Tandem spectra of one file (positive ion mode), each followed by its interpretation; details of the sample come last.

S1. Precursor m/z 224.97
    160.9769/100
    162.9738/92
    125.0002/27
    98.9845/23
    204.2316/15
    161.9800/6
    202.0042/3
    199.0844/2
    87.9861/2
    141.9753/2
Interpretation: Reads as inorganic or metal-containing ion. Observed at 374 s.

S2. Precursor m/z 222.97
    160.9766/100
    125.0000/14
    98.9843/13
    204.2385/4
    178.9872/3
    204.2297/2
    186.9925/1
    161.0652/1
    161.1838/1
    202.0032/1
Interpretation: Reads as calcium adduct ion (CaC8H6NO2Cl+). Observed at 390 s.

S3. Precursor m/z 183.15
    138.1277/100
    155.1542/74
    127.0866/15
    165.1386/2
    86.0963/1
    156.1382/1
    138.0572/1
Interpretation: Fragments with one fitting formula: 155.1542 C9H19N2+, 138.1277 C9H16N+, 127.0866 C6H11N2O+. No formula scored well. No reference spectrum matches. Observed at 392 s.

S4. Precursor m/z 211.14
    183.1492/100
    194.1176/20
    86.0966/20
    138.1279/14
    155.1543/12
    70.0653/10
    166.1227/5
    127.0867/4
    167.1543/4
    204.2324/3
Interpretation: Fragments with one fitting formula: 155.1543 C9H19N2+, 138.1279 C9H16N+, 86.0966 C5H12N+, 70.0653 C4H8N+. No formula scored well. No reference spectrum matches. Observed at 399 s.

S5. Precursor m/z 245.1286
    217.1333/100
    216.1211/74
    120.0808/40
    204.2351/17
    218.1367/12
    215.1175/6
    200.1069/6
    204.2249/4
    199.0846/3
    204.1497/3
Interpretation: Fragments with one fitting formula: 120.0808 C8H10N+. No formula scored well. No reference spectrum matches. Observed at 401 s.

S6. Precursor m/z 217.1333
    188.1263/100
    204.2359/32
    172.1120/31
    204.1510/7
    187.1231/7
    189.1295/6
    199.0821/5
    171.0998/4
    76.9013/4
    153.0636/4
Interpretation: Fragments with one fitting formula: 172.1120 C12H14N+. No formula scored well. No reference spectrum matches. Observed at 402 s.

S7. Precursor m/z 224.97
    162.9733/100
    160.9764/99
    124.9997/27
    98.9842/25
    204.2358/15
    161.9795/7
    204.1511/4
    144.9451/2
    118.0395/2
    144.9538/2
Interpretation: Reads as inorganic or metal-containing ion. Observed at 415 s.

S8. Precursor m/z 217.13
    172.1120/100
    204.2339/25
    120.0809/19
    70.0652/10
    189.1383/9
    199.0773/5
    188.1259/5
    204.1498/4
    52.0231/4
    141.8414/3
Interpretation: Fragments with one fitting formula: 120.0809 C8H10N+, 70.0652 C4H8N+. No formula scored well. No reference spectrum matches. Observed at 420 s.

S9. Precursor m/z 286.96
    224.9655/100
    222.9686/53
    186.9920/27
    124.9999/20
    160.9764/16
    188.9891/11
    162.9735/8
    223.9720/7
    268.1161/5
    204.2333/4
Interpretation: Reads as inorganic or metal-containing ion. Observed at 421 s.

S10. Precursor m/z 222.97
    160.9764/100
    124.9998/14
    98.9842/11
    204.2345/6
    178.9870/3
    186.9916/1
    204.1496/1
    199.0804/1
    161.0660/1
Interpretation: Reads as calcium adduct ion (CaC8H6NO2Cl+). Observed at 443 s.

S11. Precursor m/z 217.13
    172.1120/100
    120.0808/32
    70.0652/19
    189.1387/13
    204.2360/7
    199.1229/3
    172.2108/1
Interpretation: Fragments with one fitting formula: 120.0808 C8H10N+, 70.0652 C4H8N+. No formula scored well. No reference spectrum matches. Observed at 451 s.

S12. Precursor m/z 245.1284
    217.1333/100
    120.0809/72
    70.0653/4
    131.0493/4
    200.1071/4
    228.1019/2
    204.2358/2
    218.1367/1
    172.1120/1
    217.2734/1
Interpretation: Fragments with one fitting formula: 120.0809 C8H10N+. No formula scored well. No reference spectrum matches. Observed at 459 s.

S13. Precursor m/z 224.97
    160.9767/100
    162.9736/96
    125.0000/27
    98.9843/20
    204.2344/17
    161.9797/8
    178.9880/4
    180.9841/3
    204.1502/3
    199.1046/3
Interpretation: Reads as inorganic or metal-containing ion. Observed at 462 s.

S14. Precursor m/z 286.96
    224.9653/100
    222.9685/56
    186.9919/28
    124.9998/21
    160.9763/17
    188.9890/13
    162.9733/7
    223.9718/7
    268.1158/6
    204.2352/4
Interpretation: Reads as inorganic or metal-containing ion. Observed at 464 s.

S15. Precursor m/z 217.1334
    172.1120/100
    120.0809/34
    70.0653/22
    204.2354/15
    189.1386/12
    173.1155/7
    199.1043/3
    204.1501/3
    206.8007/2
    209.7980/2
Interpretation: Fragments with one fitting formula: 172.1120 C12H14N+, 120.0809 C8H10N+, 70.0653 C4H8N+. No formula scored well. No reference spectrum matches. Observed at 467 s.

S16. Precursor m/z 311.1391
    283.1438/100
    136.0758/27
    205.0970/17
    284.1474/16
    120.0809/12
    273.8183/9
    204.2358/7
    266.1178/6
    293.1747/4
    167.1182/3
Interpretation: Fragments with one fitting formula: 136.0758 C8H10NO+, 120.0809 C8H10N+. No formula scored well. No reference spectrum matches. Observed at 471 s.

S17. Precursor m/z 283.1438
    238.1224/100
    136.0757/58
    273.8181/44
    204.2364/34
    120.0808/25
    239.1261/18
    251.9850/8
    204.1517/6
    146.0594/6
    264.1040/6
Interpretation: Fragments with one fitting formula: 136.0757 C8H10NO+, 120.0808 C8H10N+. No formula scored well. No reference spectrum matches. Observed at 472 s.

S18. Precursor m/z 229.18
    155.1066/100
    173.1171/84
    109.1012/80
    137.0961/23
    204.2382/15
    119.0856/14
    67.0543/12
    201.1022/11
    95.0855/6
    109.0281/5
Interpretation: Fragments with one fitting formula: 173.1171 C9H17O3+, 155.1066 C9H15O2+, 109.1012 C8H13+, 95.0855 C7H11+, 67.0543 C5H7+. No formula scored well. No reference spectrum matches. Observed at 476 s.

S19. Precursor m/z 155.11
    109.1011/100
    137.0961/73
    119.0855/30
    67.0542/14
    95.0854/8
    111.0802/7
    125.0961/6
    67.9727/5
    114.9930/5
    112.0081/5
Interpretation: No formula scored well. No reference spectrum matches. Observed at 477 s.

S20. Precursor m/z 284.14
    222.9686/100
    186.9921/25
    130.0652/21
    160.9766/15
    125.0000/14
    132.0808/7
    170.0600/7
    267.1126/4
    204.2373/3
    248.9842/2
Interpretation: Fragments with one fitting formula: 132.0808 C9H10N+, 130.0652 C9H8N+. No formula scored well. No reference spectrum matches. Observed at 481 s.

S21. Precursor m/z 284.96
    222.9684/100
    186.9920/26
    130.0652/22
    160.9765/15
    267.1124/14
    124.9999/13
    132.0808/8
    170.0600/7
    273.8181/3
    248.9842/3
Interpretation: No formula scored well. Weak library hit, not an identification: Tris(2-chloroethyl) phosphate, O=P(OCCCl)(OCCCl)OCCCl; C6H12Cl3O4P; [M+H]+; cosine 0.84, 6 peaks. Observed at 486 s.

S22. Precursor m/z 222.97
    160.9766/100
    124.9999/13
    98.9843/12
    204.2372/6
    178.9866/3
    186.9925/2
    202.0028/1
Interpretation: Reads as calcium adduct ion (CaC8H6NO2Cl+). Observed at 487 s.

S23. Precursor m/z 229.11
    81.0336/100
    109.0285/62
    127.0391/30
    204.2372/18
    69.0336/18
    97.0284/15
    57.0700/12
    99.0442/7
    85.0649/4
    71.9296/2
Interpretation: Fragments with one fitting formula: 81.0336 C5H5O+, 69.0336 C4H5O+, 57.0700 C4H9+. No formula scored well. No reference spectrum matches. Observed at 506 s.

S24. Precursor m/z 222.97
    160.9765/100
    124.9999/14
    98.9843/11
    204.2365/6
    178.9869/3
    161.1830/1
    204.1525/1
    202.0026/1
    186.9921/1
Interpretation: Reads as calcium adduct ion (CaC8H6NO2Cl+). Observed at 516 s.

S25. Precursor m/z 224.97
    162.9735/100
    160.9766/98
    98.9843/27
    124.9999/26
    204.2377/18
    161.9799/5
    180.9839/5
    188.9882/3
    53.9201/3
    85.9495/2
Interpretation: Reads as inorganic or metal-containing ion. Observed at 523 s.

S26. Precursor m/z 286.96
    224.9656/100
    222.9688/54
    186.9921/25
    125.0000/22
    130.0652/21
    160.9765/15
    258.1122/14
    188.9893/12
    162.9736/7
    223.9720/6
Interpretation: Reads as inorganic or metal-containing ion. Observed at 527 s.

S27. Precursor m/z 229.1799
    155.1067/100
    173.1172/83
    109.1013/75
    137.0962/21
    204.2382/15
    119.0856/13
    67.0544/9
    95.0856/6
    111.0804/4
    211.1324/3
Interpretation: Fragments with one fitting formula: 173.1172 C9H17O3+, 155.1067 C9H15O2+, 109.1013 C8H13+, 95.0856 C7H11+, 67.0544 C5H7+. No formula scored well. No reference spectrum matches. Observed at 532 s.

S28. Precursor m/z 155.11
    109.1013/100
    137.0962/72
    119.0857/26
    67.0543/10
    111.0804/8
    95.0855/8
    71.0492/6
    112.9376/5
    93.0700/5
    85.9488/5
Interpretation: No formula scored well. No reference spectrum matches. Observed at 533 s.

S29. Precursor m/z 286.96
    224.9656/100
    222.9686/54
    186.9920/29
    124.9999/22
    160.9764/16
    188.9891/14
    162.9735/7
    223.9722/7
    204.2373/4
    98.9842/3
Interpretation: Reads as inorganic or metal-containing ion. Observed at 557 s.

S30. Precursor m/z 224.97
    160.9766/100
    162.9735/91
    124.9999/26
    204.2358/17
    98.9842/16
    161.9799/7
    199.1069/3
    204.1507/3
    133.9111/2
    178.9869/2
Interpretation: Reads as inorganic or metal-containing ion. Observed at 558 s.

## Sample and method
MS platform: LTQ Orbitrap
Method: LTQ Orbitrap positive mode
Medium: ISP-2 broth with sea salt
Run type: medium control
Dataset: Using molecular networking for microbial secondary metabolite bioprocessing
Keywords: Actinomycetes, Bacillus
Accession: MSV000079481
